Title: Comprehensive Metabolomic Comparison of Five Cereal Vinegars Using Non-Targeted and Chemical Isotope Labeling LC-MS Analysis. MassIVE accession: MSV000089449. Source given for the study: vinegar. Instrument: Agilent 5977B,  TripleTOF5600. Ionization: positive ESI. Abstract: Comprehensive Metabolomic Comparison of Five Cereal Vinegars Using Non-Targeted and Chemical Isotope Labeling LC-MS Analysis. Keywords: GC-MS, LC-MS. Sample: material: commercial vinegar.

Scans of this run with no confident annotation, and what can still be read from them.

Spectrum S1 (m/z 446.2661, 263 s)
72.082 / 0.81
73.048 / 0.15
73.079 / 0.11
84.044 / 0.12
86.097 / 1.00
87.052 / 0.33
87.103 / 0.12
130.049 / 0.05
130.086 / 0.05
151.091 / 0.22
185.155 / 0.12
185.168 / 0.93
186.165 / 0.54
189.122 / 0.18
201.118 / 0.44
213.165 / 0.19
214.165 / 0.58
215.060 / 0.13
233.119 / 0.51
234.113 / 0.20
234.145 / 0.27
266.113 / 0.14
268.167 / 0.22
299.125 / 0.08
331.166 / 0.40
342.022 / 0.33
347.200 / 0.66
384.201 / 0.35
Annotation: By mass alone: 86.097 C5H12N+, 84.044 C4H6NO+. No formula scored well. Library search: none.

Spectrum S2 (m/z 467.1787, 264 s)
84.045 / 0.24 [C4H6NO+]
102.057 / 0.17
120.079 / 0.69
128.061 / 0.12
133.063 / 0.24 [C7H7N3+•]
144.078 / 0.34
156.080 / 0.66 [C11H10N+]
158.094 / 0.26
166.088 / 0.75
171.069 / 0.12 [C11H9NO+•]
172.060 / 0.12 [C7H10NO4+]
174.094 / 0.46
177.103 / 0.36 [C10H13N2O+]
182.042 / 0.38
186.087 / 0.46 [C7H12N3O3+]
187.061 / 0.13
200.057 / 0.25 [C11H8N2O2+•]
203.118 / 1.00 [C12H15N2O+]
217.085 / 0.79
223.107 / 0.96 [C11H15N2O3+]
245.076 / 0.89 [C9H13N2O6+]
302.098 / 0.67 [C11H16N3O7+]
335.160 / 0.48 [C17H23N2O5+]
376.152 / 0.30 [C18H22N3O6+ loss of C2H5NO3]
409.143 / 0.13
431.216 / 0.13
449.161 / 0.46
449.195 / 0.26
Annotation: C20H27N4O9+; most likely C20H26N4O9 as [M+H]+. No structure assigned. Class: Polypeptides. A better scan would help confirm this. Confidence 0.86.

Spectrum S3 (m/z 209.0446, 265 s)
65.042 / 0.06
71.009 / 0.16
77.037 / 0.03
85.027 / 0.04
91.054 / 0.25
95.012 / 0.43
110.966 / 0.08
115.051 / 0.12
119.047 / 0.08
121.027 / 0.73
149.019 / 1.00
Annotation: Ion formula C10H9O5+; adduct and structure open. Some main peaks are unassigned, so the spectrum may be mixed.

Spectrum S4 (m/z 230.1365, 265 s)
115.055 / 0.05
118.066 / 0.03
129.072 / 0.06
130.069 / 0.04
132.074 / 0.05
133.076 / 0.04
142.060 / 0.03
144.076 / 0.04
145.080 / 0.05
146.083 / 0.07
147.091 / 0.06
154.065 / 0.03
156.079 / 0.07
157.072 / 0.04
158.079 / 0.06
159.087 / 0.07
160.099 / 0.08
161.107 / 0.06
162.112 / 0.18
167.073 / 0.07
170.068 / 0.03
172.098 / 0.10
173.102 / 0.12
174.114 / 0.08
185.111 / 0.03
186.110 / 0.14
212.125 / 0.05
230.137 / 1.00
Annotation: Ion formula C14H17N2O+; adduct and structure open. The selected precursor is its M+1 isotope peak.

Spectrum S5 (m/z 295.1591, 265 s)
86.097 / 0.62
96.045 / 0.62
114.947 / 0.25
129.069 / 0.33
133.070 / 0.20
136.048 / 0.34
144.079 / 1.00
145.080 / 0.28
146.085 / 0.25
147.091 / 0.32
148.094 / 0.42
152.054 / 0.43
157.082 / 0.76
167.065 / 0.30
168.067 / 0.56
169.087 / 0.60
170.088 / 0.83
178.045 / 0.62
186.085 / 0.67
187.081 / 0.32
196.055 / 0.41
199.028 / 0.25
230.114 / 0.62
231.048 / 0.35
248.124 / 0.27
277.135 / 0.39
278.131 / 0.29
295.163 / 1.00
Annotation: By mass alone: 147.091 C9H11N2+, 96.045 C5H6NO+, 86.097 C5H12N+. No formula scored well. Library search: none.

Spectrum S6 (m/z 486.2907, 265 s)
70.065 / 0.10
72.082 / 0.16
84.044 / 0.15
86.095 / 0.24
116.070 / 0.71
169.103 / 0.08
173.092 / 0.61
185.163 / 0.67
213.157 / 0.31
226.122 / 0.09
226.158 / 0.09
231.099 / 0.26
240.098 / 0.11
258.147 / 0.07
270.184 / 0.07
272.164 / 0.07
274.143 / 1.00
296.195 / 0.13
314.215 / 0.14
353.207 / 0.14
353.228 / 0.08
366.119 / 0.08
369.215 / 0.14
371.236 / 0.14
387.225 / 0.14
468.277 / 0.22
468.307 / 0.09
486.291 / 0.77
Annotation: By mass alone: 116.070 C5H10NO2+, 84.044 C4H6NO+, 72.082 C4H10N+, 70.065 C4H8N+. No formula scored well. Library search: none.

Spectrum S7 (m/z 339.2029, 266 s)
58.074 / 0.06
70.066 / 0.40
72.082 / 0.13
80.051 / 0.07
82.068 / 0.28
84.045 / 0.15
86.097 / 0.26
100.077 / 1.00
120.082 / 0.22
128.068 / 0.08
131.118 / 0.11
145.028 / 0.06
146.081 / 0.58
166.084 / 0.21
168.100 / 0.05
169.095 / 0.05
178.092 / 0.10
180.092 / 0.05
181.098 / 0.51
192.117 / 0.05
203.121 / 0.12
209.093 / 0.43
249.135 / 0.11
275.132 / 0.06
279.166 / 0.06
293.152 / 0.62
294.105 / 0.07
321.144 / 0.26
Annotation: By mass alone: 146.081 C6H12NO3+, 120.082 C8H10N+, 100.077 C5H10NO+, 86.097 C5H12N+, 84.045 C4H6NO+, 70.066 C4H8N+. No formula scored well. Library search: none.

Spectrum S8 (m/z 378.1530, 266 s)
56.051 / 0.06
58.069 / 0.04
61.015 / 0.11
68.049 / 0.12 [C4H6N+]
70.068 / 1.00
84.046 / 0.08
86.096 / 0.07 [C5H12N+]
104.054 / 0.14
108.076 / 0.06
123.040 / 0.07 [C2H7N2O4+]
132.081 / 0.07 [C9H10N+]
150.059 / 0.40 [C5H12NO2S+]
153.102 / 0.98 [C8H13N2O+]
170.092 / 0.06 [C7H12N3O2+]
179.074 / 0.06 [C7H15O3S+]
181.082 / 0.08 [C6H17N2S2+]
190.067 / 0.04 [C11H12NS+]
201.104 / 0.60 [C12H13N2O+]
221.043 / 0.09 [C7H13N2O2S2+]
229.098 / 0.30
233.128 / 0.02
281.096 / 0.27 [C13H17N2O3S+ loss of C2H11NOS]
310.147 / 0.08
Annotation: C15H28N3O4S2+; most likely C15H27N3O4S2 as [M+H]+. No structure assigned. Confidence 0.74.
Chance of each structure for C15H27N3O4S2 [M+H]+: 38% Pro-Met-Met, CSCCC(NC(=O)C(CCSC)NC(=O)C1CCCN1)C(=O)O; 22% Met-Pro-Met, CSCCC(N)C(=O)N1CCCC1C(=O)NC(CCSC)C(=O)O; 40% other

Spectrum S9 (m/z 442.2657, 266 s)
69.072 / 0.03
70.067 / 0.20
72.084 / 0.03
86.097 / 0.12 [C5H12N+]
136.072 / 0.04
138.091 / 0.03
141.098 / 0.03
146.023 / 0.03
156.080 / 0.05
169.129 / 0.03
180.104 / 0.04
183.113 / 0.13 [C9H15N2O2+]
211.109 / 0.12 [C10H15N2O3+]
215.139 / 1.00 [C10H19N2O3+]
225.122 / 0.12
228.130 / 0.17 [C5H18N5O5+]
233.041 / 0.03
249.131 / 0.03
279.131 / 0.06 [C9H19N4O6+]
291.122 / 0.06
295.129 / 0.16 [C14H19N2O5+]
296.106 / 0.03
312.140 / 0.04
312.170 / 0.06 [C18H22N3O2+]
329.187 / 0.11 [C19H25N2O3+]
380.082 / 0.04
424.184 / 0.03
442.268 / 0.09 [precursor]
Annotation: Best ion formula, uncertain: C20H36N5O6+. Confidence 0.79.

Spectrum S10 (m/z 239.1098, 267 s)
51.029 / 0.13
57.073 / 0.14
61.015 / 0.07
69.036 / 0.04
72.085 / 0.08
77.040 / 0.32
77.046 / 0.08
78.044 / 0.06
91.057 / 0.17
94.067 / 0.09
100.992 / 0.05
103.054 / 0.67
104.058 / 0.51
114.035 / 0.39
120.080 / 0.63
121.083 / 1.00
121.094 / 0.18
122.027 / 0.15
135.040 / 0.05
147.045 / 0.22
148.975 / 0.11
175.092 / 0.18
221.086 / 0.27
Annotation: Best ion formula, uncertain: C12H16NO4+. The selected precursor is its M+1 isotope peak.

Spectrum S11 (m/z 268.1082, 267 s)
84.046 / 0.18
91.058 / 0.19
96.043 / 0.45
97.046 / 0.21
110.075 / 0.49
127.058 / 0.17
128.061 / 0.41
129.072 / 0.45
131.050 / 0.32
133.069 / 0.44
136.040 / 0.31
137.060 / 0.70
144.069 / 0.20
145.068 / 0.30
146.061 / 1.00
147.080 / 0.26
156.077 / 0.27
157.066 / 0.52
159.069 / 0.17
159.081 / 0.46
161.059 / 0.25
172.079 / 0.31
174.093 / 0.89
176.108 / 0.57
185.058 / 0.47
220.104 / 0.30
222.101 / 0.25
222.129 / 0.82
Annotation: Neutral losses: CH4S to 220.104. By mass alone: 84.046 C4H6NO+. No formula scored well. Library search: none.

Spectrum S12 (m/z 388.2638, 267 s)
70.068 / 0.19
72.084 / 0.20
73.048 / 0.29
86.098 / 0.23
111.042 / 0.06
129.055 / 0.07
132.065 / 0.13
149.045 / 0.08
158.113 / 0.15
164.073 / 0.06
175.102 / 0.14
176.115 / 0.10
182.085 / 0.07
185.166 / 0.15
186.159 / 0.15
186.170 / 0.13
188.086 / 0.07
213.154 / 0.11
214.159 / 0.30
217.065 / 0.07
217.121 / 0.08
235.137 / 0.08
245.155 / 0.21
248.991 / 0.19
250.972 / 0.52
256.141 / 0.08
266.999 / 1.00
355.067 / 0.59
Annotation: Best ion formula, uncertain: C18H35N4O5+. The selected precursor is its M+1 isotope peak.

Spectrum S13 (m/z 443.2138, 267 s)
70.067 / 0.28
86.098 / 0.17
102.057 / 0.16
130.050 / 0.17 [C5H8NO3+]
148.059 / 1.00
169.139 / 0.11
181.098 / 0.12 [C9H13N2O2+]
196.061 / 0.12 [C9H10NO4+]
197.129 / 0.81 [C10H17N2O2+]
199.052 / 0.12
201.088 / 0.15 [C8H13N2O4+]
215.142 / 0.61
216.140 / 0.28 [C14H18NO+]
219.096 / 0.63
225.127 / 0.23 [C16H17O+]
250.072 / 0.14 [C12H12NO5+]
268.169 / 0.16 [C18H22NO+]
284.038 / 0.27
296.140 / 0.11 [C17H18N3O2+]
296.154 / 0.15 [C18H20N2O2+•]
309.082 / 0.17 [C14H15NO7+•]
313.105 / 0.15
326.180 / 0.15
327.096 / 0.12 [C14H17NO8+•]
379.196 / 0.17 [C18H27N4O5+ loss of CH2O2 + H2O]
380.170 / 0.17
425.212 / 0.20
443.207 / 0.18
Annotation: Best ion formula, uncertain: C19H31N4O8+. Confidence 0.57.

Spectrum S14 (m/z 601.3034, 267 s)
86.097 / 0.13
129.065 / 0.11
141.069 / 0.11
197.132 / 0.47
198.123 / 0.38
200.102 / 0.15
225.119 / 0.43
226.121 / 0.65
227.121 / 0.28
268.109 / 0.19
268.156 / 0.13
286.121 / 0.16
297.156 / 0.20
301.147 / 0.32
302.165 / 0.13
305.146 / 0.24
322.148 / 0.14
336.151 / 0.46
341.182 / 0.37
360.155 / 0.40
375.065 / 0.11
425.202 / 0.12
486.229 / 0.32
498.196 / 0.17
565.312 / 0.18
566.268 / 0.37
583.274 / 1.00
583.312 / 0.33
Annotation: Neutral losses: H2O + NH3 to 566.268. By mass alone: 141.069 C11H9+, 86.097 C5H12N+. No formula scored well. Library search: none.

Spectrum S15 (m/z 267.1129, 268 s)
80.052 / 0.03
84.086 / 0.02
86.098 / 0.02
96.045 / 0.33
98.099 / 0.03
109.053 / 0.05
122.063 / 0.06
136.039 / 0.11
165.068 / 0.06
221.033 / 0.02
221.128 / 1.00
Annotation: Ion formula C16H15N2O2+; adduct and structure open. Another ion of the same compound would help confirm this.

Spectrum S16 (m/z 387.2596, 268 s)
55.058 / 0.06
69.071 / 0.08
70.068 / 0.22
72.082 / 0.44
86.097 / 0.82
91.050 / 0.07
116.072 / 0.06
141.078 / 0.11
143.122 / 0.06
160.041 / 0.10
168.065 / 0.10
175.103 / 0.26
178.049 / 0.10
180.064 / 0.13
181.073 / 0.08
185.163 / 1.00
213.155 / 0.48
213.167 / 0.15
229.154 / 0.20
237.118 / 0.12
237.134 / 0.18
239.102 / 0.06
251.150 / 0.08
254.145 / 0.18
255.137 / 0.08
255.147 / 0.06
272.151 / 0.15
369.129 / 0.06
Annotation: Best ion formula, uncertain: C18H35N4O5+.

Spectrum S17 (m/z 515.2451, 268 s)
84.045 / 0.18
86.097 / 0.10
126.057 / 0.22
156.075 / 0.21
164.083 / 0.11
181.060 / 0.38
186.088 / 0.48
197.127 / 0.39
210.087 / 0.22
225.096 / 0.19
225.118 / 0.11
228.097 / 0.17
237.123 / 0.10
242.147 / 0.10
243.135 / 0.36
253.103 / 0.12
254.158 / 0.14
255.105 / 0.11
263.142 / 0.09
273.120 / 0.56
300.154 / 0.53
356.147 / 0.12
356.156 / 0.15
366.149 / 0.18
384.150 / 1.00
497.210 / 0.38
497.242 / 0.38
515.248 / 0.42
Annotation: By mass alone: 86.097 C5H12N+, 84.045 C4H6NO+. No formula scored well. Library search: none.

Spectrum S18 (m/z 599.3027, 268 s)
76.042 / 0.02
84.047 / 0.05
86.099 / 0.08
116.069 / 0.04
122.061 / 0.02
129.067 / 0.05 [C5H9N2O2+]
141.067 / 0.05
157.140 / 0.02
189.123 / 0.03
197.128 / 1.00 [C10H17N2O2+]
225.123 / 0.80 [C11H17N2O3+]
285.113 / 0.05
286.124 / 0.05
286.183 / 0.03
300.155 / 0.67 [C13H22N3O5+]
300.193 / 0.02
Annotation: Best ion formula, uncertain: C26H43N6O10+. Another ion of the same compound would help confirm this. Confidence 0.56.

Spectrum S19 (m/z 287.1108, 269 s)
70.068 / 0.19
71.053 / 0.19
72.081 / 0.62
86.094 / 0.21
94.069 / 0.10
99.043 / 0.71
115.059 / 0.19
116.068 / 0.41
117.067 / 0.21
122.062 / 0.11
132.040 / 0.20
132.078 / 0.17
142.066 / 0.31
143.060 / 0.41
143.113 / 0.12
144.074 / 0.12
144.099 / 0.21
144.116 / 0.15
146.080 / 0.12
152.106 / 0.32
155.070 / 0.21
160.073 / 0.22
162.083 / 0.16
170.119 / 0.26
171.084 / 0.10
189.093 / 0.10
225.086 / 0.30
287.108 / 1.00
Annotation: Best ion formula, uncertain: C11H20NaO7+. Another ion of the same compound would help confirm this. Some main peaks are unassigned, so the spectrum may be mixed.
